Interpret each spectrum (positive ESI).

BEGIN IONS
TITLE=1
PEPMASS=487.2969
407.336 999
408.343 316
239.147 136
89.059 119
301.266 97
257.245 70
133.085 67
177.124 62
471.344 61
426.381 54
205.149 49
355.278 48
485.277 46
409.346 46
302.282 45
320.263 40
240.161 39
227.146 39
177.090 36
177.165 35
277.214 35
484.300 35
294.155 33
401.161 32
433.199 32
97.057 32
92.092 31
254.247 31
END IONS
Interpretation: [M+H]+ of C22H46O9S; probably C12-alkyl-5-ethoxy-sulfate, CCCCCCCCCCCCOCCOCCOCCOCCOCCOS(=O)(=O)O or a near isomer. Class: Organic sulfuric acids and derivatives. Estimated probability 0.71. Retention time: 6.2 min.
Ranked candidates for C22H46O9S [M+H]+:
0.71 C12-alkyl-5-ethoxy-sulfate, CCCCCCCCCCCCOCCOCCOCCOCCOCCOS(=O)(=O)O
0.29 something else
Annotated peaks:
407.336: C22H47O6+ (loss of SO3)
257.245: C16H33O2+
133.085: C6H13O3+
89.059: C4H9O2+

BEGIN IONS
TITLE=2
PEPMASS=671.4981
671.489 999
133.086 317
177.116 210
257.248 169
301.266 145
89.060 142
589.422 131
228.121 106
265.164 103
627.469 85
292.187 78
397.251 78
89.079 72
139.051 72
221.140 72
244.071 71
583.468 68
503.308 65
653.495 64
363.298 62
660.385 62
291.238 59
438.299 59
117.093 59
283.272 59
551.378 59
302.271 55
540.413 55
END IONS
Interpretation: Best ion formula, uncertain: C34H71O12+. This ion alone may not settle the call. Retention time: 6.6 min.

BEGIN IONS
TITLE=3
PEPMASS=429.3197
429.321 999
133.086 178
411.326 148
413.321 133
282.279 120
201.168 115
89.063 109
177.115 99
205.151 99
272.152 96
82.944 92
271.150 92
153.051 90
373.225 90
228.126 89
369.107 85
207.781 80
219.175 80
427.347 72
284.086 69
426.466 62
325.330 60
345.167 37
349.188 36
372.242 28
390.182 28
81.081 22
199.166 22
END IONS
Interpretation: Best ion formula, uncertain: C22H46NaO6+. This ion alone may not settle the call. Retention time: 6.8 min.

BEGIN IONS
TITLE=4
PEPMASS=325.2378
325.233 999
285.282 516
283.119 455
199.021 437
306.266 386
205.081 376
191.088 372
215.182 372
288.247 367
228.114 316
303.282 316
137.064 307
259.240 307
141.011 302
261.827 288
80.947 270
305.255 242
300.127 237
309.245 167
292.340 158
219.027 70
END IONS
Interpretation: Best ion formula, uncertain: C17H34NaO4+. This ion alone may not settle the call. Some main peaks are unassigned, so the spectrum may be mixed. Retention time: 6.6 min.

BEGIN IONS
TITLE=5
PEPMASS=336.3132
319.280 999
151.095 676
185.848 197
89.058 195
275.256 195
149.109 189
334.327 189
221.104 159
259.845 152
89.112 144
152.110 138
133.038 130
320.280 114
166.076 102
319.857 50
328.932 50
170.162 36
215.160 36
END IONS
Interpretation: Composition C18H42NO4+; not identified further. This scan alone may not settle the call. Some main peaks are unassigned, so the spectrum may be mixed. Retention time: 6.7 min.

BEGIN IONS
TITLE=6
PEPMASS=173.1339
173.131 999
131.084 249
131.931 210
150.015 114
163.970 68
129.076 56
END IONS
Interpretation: Composition C13H17+; not identified further. This scan alone may not settle the call. Retention time: 6.5 min.

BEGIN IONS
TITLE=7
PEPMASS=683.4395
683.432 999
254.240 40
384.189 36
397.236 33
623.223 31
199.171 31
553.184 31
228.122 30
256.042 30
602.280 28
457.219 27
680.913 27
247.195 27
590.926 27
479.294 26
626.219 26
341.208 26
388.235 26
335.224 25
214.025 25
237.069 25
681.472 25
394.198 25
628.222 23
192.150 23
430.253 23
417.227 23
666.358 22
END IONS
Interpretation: Best ion formula, uncertain: C35H64NaO11+. This ion alone may not settle the call. Retention time: 6.6 min.

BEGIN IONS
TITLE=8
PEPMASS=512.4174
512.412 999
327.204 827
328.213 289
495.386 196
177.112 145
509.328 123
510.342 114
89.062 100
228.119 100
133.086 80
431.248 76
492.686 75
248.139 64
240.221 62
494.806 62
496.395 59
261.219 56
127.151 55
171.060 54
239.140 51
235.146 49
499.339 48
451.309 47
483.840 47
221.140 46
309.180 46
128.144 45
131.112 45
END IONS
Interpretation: C26H58NO8+; most likely C26H54O8 as [M+NH4]+. No structure assigned. Estimated probability 0.73. Retention time: 6.6 min.
Ranked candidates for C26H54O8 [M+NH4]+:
0.44 Dodecylheptaglycol, CCCCCCCCCCCCOCCOCCOCCOCCOCCOCCOCCO
0.56 something else
Annotated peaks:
512.412: C26H58NO8+ precursor
495.386: C26H55O8+ (loss of NH3)
327.204: C14H31O8+
261.219: C18H29O+
221.140: C10H21O5+
177.112: C8H17O4+
133.086: C6H13O3+

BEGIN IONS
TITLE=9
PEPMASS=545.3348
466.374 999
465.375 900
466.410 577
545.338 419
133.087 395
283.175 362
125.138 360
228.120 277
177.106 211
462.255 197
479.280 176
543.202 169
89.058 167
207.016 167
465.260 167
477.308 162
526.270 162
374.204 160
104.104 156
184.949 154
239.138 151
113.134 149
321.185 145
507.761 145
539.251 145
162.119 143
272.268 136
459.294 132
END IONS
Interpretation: Composition C25H53O10S+; not identified further. This scan alone may not settle the call. Retention time: 6.2 min.

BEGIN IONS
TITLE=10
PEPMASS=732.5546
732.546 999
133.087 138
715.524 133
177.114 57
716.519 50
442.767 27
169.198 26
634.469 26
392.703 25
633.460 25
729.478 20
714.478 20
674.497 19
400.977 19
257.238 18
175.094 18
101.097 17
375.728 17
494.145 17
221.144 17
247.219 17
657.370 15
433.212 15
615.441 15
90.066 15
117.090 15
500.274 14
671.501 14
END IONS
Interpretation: Best ion formula, uncertain: C36H78NO13+. This scan alone may not settle the call. Estimated probability 0.70. Retention time: 6.6 min.
Annotated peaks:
732.546: C36H78NO13+ precursor
716.519: C35H74NO13+ (loss of CH4)
715.524: C36H75O13+ (loss of NH3)
633.460: C34H65O10+ (loss of C2H13NO3)
615.441: C34H63O9+
133.087: C6H13O3+
117.090: C6H13O2+
101.097: C6H13O+

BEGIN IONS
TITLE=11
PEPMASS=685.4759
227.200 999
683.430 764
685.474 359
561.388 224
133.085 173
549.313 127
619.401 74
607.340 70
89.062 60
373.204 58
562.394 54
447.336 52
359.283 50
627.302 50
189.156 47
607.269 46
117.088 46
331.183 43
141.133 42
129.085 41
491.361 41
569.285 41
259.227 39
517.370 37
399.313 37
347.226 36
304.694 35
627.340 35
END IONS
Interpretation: Best ion formula, uncertain: C34H69O13+. Estimated probability 0.55. Retention time: 6.3 min.
Ranked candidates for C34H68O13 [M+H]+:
0.20 CCCCCCCCCCCC(=O)OCCOCCOCCOCCOCCOCCOCCOCCOCCOCCOCCO
0.80 something else
Annotated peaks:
685.474: C34H69O13+ precursor
619.401: C32H59O11+ (loss of C2H10O2)
491.361: C26H51O8+
447.336: C24H47O7+
227.200: C14H27O2+
133.085: C6H13O3+

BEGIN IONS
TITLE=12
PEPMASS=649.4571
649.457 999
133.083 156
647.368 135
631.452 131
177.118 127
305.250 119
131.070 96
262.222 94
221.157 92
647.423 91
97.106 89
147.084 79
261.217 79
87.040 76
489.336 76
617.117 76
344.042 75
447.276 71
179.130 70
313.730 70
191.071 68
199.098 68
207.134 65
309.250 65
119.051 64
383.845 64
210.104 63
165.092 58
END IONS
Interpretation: Best ion formula, uncertain: C32H66NaO11+. This ion alone may not settle the call. Retention time: 6.7 min.

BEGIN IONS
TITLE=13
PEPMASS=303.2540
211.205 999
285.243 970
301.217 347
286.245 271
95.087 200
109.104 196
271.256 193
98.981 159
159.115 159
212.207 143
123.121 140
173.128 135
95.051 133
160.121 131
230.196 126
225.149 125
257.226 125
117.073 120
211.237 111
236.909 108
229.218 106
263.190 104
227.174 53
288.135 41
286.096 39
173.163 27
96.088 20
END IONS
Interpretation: Composition C17H35O4+; not identified further. This scan alone may not settle the call. Retention time: 6.6 min.

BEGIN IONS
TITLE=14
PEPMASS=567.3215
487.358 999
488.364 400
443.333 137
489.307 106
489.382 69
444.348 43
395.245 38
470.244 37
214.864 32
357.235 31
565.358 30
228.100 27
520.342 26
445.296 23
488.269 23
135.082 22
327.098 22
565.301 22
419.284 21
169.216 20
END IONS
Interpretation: Tentatively CCCCCCCCCCCCCOCCOCCOCCOCCOCCOCCOS(=O)(=O)O or a related isomer (C25H52O10S, [M+Na]+). This scan alone may not settle the call. Estimated probability 0.58. Retention time: 6.3 min.
Ranked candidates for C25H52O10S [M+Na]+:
0.58 CCCCCCCCCCCCCOCCOCCOCCOCCOCCOCCOS(=O)(=O)O
0.42 something else
Annotated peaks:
489.307: C23H46NaO9+ (loss of C2H6OS)
487.358: C25H52NaO7+ (loss of SO3)
443.333: C23H48NaO6+

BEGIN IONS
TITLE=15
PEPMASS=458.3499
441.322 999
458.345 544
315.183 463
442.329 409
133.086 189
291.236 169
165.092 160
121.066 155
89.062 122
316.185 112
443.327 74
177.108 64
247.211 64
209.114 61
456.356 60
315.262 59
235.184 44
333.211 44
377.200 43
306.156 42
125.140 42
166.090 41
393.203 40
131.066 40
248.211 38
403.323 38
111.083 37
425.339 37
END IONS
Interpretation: Tentatively CCCCCCC(C)(C)c1ccc(OCCOCCOCCOCCOCCO)cc1 or a related isomer (C25H44O6, [M+NH4]+). Class: Benzene and substituted derivatives. Estimated probability 0.50. Retention time: 6.5 min.
Ranked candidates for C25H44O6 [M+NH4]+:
0.42 CCCCCCC(C)(C)c1ccc(OCCOCCOCCOCCOCCO)cc1
0.06 CCCCCCCCCc1ccc(OCCOCCOCCOCCOCCO)cc1
0.04 CCCCCC(C)(CC)c1ccc(OCCOCCOCCOCCOCCO)cc1
0.48 something else
Annotated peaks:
458.345: C25H48NO6+ precursor
441.322: C25H45O6+ (loss of NH3)
315.183: C16H27O6+
165.092: C10H13O2+
121.066: C8H9O+

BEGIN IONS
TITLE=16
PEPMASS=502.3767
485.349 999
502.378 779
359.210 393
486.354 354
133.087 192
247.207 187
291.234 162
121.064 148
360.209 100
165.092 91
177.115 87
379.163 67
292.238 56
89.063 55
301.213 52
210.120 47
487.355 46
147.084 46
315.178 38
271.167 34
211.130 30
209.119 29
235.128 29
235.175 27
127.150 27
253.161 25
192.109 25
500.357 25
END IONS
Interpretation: C27H52NO7+; most likely C27H48O7 as [M+NH4]+. No structure assigned. Estimated probability 0.82. Retention time: 6.5 min.
Ranked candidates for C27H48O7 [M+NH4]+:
0.50 CCCCCCC(C)(C)c1ccc(OCCOCCOCCOCCOCCOCCO)cc1
0.50 something else
Annotated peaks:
502.378: C27H52NO7+ precursor
485.349: C27H49O7+ (loss of NH3)
359.210: C18H31O7+
247.207: C17H27O+
165.092: C10H13O2+
121.064: C8H9O+

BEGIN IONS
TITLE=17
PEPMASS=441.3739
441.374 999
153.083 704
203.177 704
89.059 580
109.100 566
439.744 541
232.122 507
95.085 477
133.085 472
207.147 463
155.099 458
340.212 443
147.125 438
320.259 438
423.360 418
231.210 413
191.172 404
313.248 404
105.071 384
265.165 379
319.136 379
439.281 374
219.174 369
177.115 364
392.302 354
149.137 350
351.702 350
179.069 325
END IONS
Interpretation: Best ion formula, uncertain: C30H49O2+. Some main peaks are unassigned, so the spectrum may be mixed. Retention time: 6.8 min.

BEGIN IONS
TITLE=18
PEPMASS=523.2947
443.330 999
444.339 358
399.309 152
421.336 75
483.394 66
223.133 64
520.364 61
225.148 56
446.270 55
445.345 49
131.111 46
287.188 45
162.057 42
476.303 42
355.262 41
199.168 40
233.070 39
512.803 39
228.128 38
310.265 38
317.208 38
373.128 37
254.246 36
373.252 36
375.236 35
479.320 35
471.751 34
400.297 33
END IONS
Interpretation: Tentatively CCCCCCCCCCCCCOCCOCCOCCOCCOCCOS(=O)(=O)O or a related isomer (C23H48O9S, [M+Na]+). This scan alone may not settle the call. Estimated probability 0.55. Retention time: 6.2 min.
Ranked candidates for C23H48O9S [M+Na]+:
0.55 CCCCCCCCCCCCCOCCOCCOCCOCCOCCOS(=O)(=O)O
0.45 something else
Annotated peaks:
443.330: C23H48NaO6+ (loss of SO3)
399.309: C21H44NaO5+
287.188: C15H27O5+

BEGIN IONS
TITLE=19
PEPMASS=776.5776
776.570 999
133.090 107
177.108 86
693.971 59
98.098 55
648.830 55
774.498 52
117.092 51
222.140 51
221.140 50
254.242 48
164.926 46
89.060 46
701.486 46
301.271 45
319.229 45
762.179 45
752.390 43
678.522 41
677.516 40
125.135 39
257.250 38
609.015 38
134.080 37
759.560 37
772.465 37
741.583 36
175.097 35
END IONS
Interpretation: Best ion formula, uncertain: C38H82NO14+. This scan alone may not settle the call. Retention time: 6.6 min.

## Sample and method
Mass spectrometer: maXis
Preparation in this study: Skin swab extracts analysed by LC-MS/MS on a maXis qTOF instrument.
Run type: pooled QC
Dataset: skin swabs
